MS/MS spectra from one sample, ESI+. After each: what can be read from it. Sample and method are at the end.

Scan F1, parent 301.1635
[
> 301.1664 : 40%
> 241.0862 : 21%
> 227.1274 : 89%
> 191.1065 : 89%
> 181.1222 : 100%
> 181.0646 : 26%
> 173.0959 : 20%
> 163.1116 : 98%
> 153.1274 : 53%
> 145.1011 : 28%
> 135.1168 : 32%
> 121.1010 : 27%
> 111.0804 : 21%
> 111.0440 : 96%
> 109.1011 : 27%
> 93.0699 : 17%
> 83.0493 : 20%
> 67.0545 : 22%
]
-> Precursor loses C6H12O6 to 121.1010. Peaks explained: 181.1222 C11H17O2+, 163.1116 C11H15O+, 111.0440 C6H7O2+. Ion formula probably C15H25O6+. Observed at 203 s.

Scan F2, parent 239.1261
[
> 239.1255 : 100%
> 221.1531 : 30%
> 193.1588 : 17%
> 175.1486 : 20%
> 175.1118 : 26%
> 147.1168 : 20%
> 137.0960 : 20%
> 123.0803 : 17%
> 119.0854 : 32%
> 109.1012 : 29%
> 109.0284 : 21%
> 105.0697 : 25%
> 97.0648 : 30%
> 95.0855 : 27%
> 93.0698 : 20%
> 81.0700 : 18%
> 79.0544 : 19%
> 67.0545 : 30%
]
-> Precursor loses C6H10O4 to 93.0698. Low-mass fragments fit 119.0854 C9H11+, 109.1012 C8H13+, 97.0648 C6H9O+, 95.0855 C7H11+, 67.0545 C5H7+. Formula: undetermined. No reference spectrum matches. Observed at 203 s.

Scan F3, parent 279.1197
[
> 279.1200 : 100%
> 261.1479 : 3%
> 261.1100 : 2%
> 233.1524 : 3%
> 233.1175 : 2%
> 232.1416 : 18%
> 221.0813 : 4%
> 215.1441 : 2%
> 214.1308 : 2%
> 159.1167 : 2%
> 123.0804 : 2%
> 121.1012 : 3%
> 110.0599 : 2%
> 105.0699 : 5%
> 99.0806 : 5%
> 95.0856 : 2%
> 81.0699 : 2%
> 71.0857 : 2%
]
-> Precursor loses H2O to 261.1100. Ion formula probably C13H20NaO5+. This ion alone may not settle the call. Observed at 204 s.

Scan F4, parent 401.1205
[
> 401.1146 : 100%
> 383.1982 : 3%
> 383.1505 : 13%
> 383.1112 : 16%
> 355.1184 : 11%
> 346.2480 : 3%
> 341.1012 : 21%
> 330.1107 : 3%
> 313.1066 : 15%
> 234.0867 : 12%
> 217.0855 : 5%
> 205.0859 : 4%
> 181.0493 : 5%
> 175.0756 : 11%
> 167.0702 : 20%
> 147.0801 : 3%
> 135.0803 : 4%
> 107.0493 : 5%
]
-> Precursor loses H2O to 383.1112. Low-mass fragments fit 135.0803 C9H11O+, 107.0493 C7H7O+. Ranked ion formulas (unconfirmed): C19H22NaO8+ (score 0.30, explains 77%). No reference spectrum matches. Observed at 205 s.

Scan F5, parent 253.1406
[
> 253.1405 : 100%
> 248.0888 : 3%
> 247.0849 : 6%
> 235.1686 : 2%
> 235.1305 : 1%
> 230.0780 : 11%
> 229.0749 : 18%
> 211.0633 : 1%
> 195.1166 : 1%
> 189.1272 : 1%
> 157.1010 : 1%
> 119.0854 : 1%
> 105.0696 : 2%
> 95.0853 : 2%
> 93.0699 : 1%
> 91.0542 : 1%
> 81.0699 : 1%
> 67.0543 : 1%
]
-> Ion formula probably C12H22NaO4+. This spectrum alone may not be enough to confirm it. Observed at 207 s.

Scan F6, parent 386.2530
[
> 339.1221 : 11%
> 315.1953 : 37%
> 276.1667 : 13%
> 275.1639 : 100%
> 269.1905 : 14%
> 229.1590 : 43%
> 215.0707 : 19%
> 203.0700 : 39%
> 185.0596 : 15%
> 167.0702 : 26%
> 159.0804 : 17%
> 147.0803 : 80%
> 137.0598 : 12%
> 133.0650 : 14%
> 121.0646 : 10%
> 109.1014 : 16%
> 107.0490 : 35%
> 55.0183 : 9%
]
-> Peaks explained: 315.1953 C20H27O3+, 275.1639 C17H23O3+, 203.0700 C12H11O3+, 147.0803 C10H11O+. Ion C20H36NO6+, likely [M+NH4]+ of C20H32O6; structure open. Observed at 209 s.

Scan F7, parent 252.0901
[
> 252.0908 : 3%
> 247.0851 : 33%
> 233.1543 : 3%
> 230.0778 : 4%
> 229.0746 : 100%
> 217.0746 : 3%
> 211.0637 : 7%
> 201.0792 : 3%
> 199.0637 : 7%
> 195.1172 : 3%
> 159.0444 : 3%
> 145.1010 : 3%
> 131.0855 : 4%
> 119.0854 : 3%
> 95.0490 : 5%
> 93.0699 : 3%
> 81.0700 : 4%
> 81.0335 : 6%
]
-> Likely metal adduct ion. Observed at 209 s.

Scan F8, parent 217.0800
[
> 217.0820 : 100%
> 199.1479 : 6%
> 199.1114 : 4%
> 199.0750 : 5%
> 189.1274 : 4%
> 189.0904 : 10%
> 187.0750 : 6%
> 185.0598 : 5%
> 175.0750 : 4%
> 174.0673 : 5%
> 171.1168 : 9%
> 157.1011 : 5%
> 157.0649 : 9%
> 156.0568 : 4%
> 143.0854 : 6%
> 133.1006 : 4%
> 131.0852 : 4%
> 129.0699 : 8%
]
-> Low-mass fragments fit 157.1011 C12H13+, 143.0854 C11H11+, 131.0852 C10H11+, 129.0699 C10H9+. Formula: undetermined. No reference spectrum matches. Observed at 210 s.

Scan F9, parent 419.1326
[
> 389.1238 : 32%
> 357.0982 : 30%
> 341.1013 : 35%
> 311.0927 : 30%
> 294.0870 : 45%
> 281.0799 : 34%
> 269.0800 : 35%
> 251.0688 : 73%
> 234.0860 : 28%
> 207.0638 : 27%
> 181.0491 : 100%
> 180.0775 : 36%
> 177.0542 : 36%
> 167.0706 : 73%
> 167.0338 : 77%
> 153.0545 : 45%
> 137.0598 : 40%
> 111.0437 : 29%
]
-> Precursor loses CH2O to 389.1238. Low-mass fragments fit 167.0706 C9H11O3+, 153.0545 C8H9O3+, 137.0598 C8H9O2+, 111.0437 C6H7O2+. Formula: undetermined. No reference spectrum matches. Observed at 210 s.

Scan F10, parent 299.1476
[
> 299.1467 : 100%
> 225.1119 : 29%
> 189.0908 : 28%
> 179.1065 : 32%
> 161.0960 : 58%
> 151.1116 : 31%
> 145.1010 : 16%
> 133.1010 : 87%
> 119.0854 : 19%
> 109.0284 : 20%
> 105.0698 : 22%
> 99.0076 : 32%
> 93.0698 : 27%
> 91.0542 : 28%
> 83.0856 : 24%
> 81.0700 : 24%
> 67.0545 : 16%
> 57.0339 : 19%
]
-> Precursor loses C6H12O6 to 119.0854. Ranked ion formulas (unconfirmed): C15H23O6+ (score 0.51, explains 100%). The first would be C15H22O6 as [M+H]+. If C15H23O6+: fragment formulas: 161.0960 C11H13O+, 133.1010 C10H13+, 99.0076 C4H3O3+. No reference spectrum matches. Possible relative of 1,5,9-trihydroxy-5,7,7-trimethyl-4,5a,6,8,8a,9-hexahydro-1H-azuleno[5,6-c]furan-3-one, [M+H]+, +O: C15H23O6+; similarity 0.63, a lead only. Observed at 212 s.

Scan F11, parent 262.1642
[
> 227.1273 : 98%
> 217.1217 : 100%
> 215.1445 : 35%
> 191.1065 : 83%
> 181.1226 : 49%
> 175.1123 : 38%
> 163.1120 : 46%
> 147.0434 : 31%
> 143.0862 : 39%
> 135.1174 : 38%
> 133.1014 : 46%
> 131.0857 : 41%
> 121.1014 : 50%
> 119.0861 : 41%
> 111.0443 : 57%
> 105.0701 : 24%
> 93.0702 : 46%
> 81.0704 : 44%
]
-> Precursor loses H2O + NH3 to 227.1273. Fragment formulas: 227.1273 C12H19O4+, 191.1065 C12H15O2+, 121.1014 C9H13+, 111.0443 C6H7O2+. Ion formula probably C12H24NO5+. Observed at 212 s.

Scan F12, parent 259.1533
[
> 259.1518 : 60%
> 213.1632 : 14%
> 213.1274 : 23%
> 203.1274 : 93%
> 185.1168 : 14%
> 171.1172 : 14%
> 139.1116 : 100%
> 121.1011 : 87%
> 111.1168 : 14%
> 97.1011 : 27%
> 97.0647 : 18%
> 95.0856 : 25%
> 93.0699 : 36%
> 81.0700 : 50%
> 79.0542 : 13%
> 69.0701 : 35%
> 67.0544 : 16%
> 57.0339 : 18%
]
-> Precursor loses C6H10O5 to 97.1011. Ranked ion formulas (unconfirmed): C13H23O5+ (score 0.82, explains 88%). The first would be C13H22O5 as [M+H]+. If C13H23O5+: fragments: 203.1274 C10H19O4+, 139.1116 C9H15O+, 121.1011 C9H13+, 93.0699 C7H9+, 81.0700 C6H9+, 69.0701 C5H9+. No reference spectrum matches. Observed at 213 s.

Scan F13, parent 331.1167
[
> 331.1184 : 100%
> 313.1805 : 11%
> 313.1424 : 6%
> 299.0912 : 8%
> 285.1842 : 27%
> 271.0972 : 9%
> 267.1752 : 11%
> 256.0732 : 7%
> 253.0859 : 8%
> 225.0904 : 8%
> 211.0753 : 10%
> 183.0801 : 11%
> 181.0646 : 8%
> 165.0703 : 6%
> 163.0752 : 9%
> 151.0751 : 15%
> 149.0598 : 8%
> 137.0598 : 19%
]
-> Precursor loses CH4O to 299.0912, C2H4O2 to 271.0972. Fragment formulas: 183.0801 C13H11O+, 151.0751 C9H11O2+, 137.0598 C8H9O2+. Ion formula probably C18H19O6+. Observed at 213 s.

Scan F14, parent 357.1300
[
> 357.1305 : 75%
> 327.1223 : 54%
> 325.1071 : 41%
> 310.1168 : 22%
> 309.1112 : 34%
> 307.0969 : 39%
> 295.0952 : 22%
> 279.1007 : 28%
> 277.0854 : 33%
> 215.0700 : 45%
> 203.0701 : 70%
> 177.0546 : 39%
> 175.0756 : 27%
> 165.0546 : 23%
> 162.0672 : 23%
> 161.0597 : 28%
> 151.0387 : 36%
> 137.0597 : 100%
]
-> Low-mass fragments fit 137.0597 C8H9O2+. Formula: undetermined. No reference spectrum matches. Observed at 214 s.

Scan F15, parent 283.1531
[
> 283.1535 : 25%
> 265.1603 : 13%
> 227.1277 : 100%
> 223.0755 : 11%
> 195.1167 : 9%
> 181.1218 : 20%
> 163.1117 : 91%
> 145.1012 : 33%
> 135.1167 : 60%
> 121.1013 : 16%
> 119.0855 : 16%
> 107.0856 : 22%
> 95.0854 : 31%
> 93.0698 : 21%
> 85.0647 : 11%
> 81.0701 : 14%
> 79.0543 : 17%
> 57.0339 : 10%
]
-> Precursor loses C6H10O5 to 121.1013. Ion C15H23O5+, likely [M+H]+ of C15H22O5; structure open. Observed at 214 s.

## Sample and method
Mass spectrometer: Q Exactive
Preparation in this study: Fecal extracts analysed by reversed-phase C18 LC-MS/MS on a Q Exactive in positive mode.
Sample: run type: medium control
Project: ONR Primary - Rat - fecal
